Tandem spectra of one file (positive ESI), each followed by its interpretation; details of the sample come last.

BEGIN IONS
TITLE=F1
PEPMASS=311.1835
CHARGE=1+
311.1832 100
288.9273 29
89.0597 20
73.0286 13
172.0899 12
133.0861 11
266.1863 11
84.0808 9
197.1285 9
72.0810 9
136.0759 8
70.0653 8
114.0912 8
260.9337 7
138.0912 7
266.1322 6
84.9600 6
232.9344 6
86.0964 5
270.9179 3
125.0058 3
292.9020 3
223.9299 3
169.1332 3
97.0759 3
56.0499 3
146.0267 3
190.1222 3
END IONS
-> Low-mass fragments fit 169.1332 C9H17N2O+, 138.0912 C8H12NO+, 136.0759 C8H10NO+, 114.0912 C6H12NO+, 97.0759 C5H9N2+, 89.0597 C4H9O2+, 86.0964 C5H12N+, 84.0808 C5H10N+, 73.0286 C3H5O2+, 72.0810 C4H10N+, 70.0653 C4H8N+, 56.0499 C3H6N+. No confident formula. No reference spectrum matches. Retention 1.8 min.

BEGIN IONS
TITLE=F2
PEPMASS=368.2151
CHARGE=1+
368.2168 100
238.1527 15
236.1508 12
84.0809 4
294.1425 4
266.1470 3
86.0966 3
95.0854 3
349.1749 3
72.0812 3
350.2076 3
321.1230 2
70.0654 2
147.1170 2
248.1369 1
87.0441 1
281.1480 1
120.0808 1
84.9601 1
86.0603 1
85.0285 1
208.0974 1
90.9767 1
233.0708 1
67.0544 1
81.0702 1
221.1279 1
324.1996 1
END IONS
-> Best ion formula, uncertain: C16H31N3NaO5+. Retention 1.9 min.
Candidates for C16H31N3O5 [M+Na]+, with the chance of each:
  CCCCCNC(=O)CNC(=O)CCNC(=O)C(O)C(C)(C)CO: 0.21
  CC(C)(CO)C(O)C(=O)NCCC(=O)NCCCN1CCOCC1: 0.06
  CNC(=O)C(NC(=O)C(CC(C)C)C(OC)C(=O)NO)C(C)(C)C: 0.03
  none of these: 0.70
Peaks:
  m/z 368.2168 C16H31N3NaO5+ (precursor)
  m/z 294.1425 C12H21N3NaO4+
  m/z 281.1480 C12H22N2NaO4+
  m/z 266.1470 C11H21N3NaO3+
  m/z 248.1369 C11H19N3NaO2+
  m/z 238.1527 C10H21N3NaO2+
  m/z 147.1170 C11H15+
  m/z 120.0808 C8H10N+
  m/z 95.0854 C7H11+
  m/z 87.0441 C4H7O2+
  m/z 86.0966 C5H12N+
  m/z 86.0603 C4H8NO+
  m/z 85.0285 C4H5O2+
  m/z 84.0809 C5H10N+
  m/z 81.0702 C6H9+
  m/z 72.0812 C4H10N+
  m/z 70.0654 C4H8N+
  m/z 67.0544 C5H7+

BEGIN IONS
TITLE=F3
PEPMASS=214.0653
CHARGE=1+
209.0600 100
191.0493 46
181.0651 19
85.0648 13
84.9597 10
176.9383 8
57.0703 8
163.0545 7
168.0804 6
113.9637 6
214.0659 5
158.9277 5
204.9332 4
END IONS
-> Reads as calcium adduct ion (CaC10H12N3+). Retention 2.2 min.

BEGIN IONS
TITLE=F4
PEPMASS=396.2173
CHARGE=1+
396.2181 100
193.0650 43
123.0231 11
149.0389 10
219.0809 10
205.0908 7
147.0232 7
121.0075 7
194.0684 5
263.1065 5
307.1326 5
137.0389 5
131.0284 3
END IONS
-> Tentative formulas, best first: C24H30NO4+ (score 0.81, explains 73%). Top candidate: [M+H]+ of C24H29NO4. If C24H30NO4+: assigned ions: 307.1326 C20H19O3+, 263.1065 C18H15O2+, 219.0809 C16H11O+, 193.0650 C14H9O+. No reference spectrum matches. Retention 2.4 min.

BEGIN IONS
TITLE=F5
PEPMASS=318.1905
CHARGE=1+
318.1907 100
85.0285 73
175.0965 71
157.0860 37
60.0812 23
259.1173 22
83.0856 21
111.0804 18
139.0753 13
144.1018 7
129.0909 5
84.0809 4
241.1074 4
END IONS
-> A weak lead: CAR 8:1;O2, C15H27NO6, [M+H]+. Retention 2.3 min.
Peaks:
  m/z 318.1907 C15H28NO6+ (precursor)
  m/z 259.1173 C12H19O6+
  m/z 241.1074 C12H17O5+
  m/z 175.0965 C8H15O4+
  m/z 157.0860 C8H13O3+
  m/z 144.1018 C7H14NO2+
  m/z 139.0753 C8H11O2+
  m/z 129.0909 C7H13O2+
  m/z 111.0804 C7H11O+
  m/z 85.0285 C4H5O2+
  m/z 84.0809 C5H10N+
  m/z 83.0856 C6H11+
  m/z 60.0812 C3H10N+

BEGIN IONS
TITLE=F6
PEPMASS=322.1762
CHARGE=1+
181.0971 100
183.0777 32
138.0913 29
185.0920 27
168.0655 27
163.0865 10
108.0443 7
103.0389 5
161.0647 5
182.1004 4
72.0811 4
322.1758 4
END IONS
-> Best ion formula, uncertain: C16H24N3O4+. This scan alone may not settle the call. Retention 2.2 min.
Candidates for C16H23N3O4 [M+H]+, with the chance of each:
  O=CC1CCCN1C(=O)C1CCCN1C(=O)C1CCCN1C=O (in silico): 0.10
  none of these: 0.90
Peaks:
  m/z 322.1758 C16H24N3O4+ (precursor)
  m/z 185.0920 C8H13N2O3+
  m/z 181.0971 C9H13N2O2+
  m/z 168.0655 C8H10NO3+
  m/z 163.0865 C9H11N2O+
  m/z 138.0913 C8H12NO+
  m/z 108.0443 C6H6NO+
  m/z 103.0389 C4H7O3+
  m/z 72.0811 C4H10N+

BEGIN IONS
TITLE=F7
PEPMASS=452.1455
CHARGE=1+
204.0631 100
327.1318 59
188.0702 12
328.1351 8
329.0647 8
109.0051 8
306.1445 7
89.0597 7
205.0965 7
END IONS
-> Low-mass fragments fit 89.0597 C4H9O2+. Tentative formulas, best first: C18H27N3NaO7S+ (score 0.32, explains 88%). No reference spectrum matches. Retention 1.9 min.

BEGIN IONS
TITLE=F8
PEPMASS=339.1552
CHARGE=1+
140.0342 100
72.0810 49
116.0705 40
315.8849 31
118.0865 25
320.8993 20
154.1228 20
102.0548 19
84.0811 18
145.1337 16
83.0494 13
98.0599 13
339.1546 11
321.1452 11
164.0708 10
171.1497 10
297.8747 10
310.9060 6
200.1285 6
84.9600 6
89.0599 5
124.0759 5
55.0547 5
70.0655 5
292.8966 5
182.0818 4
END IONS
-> Ion C16H23N2O6+, likely [M+H]+ of C16H22N2O6; structure open. Retention 1.8 min.
Candidates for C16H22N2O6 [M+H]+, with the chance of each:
  CC(C)C(NC(=O)OC(C)(C)C)C(=O)Oc1ccc([N+](=O)[O-])cc1: 0.32
  CC(C)C(NC(=O)Oc1ccc([N+](=O)[O-])cc1)C(=O)OC(C)(C)C: 0.04
  CCC(CCC(C)C(=O)O)CNC(=O)Oc1ccc([N+](=O)[O-])cc1: 0.03
  none of these: 0.61
Peaks:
  m/z 339.1546 C16H23N2O6+ (precursor)
  m/z 321.1452 C16H21N2O5+
  m/z 200.1285 C10H18NO3+
  m/z 182.0818 C9H12NO3+
  m/z 171.1497 C9H19N2O+
  m/z 164.0708 C9H10NO2+
  m/z 154.1228 C9H16NO+
  m/z 145.1337 C7H17N2O+
  m/z 140.0342 C6H6NO3+
  m/z 124.0759 C7H10NO+
  m/z 118.0865 C5H12NO2+
  m/z 116.0705 C5H10NO2+
  m/z 102.0548 C4H8NO2+
  m/z 98.0599 C5H8NO+
  m/z 89.0599 C4H9O2+
  m/z 84.0811 C5H10N+
  m/z 83.0494 C5H7O+
  m/z 72.0810 C4H10N+
  m/z 70.0655 C4H8N+
  m/z 55.0547 C4H7+

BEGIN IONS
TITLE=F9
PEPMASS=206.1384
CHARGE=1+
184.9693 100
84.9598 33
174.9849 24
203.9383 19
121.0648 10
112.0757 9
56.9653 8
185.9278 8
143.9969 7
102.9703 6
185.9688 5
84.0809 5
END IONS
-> Composition C9H20NO4+; not identified further. This scan alone may not settle the call. Some main peaks are unassigned, so the spectrum may be mixed. Retention 1.9 min.

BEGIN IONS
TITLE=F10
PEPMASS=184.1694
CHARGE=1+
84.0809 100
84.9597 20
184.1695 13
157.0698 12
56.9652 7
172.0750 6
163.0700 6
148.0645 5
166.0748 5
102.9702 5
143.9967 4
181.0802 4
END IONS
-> Ion C11H22NO+, likely [M+H]+ of C11H21NO; structure open. Retention 2.2 min.
Peaks:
  m/z 184.1695 C11H22NO+ (precursor)
  m/z 84.0809 C5H10N+

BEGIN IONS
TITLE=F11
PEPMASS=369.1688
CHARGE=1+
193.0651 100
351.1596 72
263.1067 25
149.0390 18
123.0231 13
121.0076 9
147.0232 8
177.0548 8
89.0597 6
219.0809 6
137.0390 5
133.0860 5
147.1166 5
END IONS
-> Losses from the precursor: H2O to 351.1596. Tentative formulas, best first: C22H25O5+ (score 0.84, explains 87%); C14H29N2O7S+ (score 0.15, explains 85%). If C22H25O5+: fragments: 351.1596 C22H23O4+, 263.1067 C18H15O2+, 219.0809 C16H11O+, 193.0651 C14H9O+, 177.0548 C10H9O3+, 147.1166 C11H15+. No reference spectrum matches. Retention 2.2 min.

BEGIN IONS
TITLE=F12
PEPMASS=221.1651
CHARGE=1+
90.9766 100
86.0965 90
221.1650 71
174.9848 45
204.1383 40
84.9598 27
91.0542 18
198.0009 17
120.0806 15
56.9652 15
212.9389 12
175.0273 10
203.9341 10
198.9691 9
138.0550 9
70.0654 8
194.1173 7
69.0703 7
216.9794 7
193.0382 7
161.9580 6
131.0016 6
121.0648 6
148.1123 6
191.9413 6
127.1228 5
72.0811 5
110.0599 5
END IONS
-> Ion C13H21N2O+, likely [M+H]+ of C13H20N2O; structure open. Retention 1.8 min.

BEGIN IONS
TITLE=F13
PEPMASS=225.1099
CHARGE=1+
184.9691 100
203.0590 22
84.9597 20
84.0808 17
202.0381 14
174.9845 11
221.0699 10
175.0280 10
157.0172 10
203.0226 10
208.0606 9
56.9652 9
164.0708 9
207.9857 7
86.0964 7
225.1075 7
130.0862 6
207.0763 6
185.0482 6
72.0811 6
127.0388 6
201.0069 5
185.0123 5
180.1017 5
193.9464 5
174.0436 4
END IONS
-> Low-mass fragments fit 130.0862 C6H12NO2+, 86.0964 C5H12N+, 84.0808 C5H10N+, 72.0811 C4H10N+. No confident formula. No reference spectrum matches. Retention 1.8 min.

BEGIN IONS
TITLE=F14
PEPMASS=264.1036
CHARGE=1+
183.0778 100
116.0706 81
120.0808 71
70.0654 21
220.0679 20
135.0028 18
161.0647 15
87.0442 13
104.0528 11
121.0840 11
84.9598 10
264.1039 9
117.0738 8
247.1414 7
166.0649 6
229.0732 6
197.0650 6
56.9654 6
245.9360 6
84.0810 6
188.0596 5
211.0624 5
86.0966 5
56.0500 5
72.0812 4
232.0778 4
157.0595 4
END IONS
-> Low-mass fragments fit 120.0808 C8H10N+, 87.0442 C4H7O2+, 84.0810 C5H10N+, 70.0654 C4H8N+. No confident formula. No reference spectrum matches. Retention 1.8 min.

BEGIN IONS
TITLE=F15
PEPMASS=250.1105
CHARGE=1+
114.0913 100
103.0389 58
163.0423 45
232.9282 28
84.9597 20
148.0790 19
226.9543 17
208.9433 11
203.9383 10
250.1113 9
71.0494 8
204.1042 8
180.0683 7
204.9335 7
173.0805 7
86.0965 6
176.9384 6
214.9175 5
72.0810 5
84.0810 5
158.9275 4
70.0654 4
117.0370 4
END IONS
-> Ion C10H20NO4S+, likely [M+H]+ of C10H19NO4S; structure open. Retention 1.8 min.
Peaks:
  m/z 250.1113 C10H20NO4S+ (precursor)
  m/z 180.0683 C6H14NO3S+
  m/z 173.0805 C8H13O4+
  m/z 163.0423 C6H11O3S+
  m/z 148.0790 C6H14NOS+
  m/z 117.0370 C5H9OS+
  m/z 114.0913 C6H12NO+
  m/z 103.0389 C4H7O3+
  m/z 86.0965 C5H12N+
  m/z 84.0810 C5H10N+
  m/z 72.0810 C4H10N+
  m/z 71.0494 C4H7O+
  m/z 70.0654 C4H8N+

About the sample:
Species: Homo sapiens
Mass spectrometer: Q Exactive
Study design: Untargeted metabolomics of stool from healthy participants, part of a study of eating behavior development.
Method: C18 RP-UHPLC, Q Exactive, positive mode
Material: stool
Extract: ethanol-water (9:1)
Clinical group: healthy
Title: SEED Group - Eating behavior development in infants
